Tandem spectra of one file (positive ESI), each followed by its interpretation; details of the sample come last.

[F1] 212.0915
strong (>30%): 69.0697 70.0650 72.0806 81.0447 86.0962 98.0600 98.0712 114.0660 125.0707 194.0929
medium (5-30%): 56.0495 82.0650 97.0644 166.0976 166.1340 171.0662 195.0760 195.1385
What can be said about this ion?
Tentative composition C10H14NO4+. This spectrum alone may not be enough to confirm it. Observed at 5.2 min.

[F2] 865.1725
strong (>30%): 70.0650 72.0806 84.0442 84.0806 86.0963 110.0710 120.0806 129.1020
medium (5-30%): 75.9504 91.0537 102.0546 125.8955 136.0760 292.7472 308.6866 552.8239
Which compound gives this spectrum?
By mass alone: 136.0760 C8H10NO+, 129.1020 C6H13N2O+, 120.0806 C8H10N+, 110.0710 C5H8N3+, 102.0546 C4H8NO2+, 91.0537 C7H7+, 86.0963 C5H12N+, 84.0806 C5H10N+, 84.0442 C4H6NO+, 72.0806 C4H10N+, 70.0650 C4H8N+. Possible markers: 136.0760 (tyrosine immonium), 120.0806 (phenylalanine immonium), 110.0710 (histidine immonium). No confident formula. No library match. Observed at 6.0 min.

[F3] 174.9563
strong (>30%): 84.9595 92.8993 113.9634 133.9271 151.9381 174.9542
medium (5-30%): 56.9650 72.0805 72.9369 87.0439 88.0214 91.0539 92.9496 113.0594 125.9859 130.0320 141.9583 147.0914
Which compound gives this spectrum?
Likely inorganic or metal-containing ion. (p = 0.80). Observed at 6.0 min.

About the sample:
Sample origin: Mus musculus
Acquired on: Q Exactive
Method: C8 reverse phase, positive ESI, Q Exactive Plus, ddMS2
Material: stomach tissue
Project: Mice GIMap Stomach Positive
MassIVE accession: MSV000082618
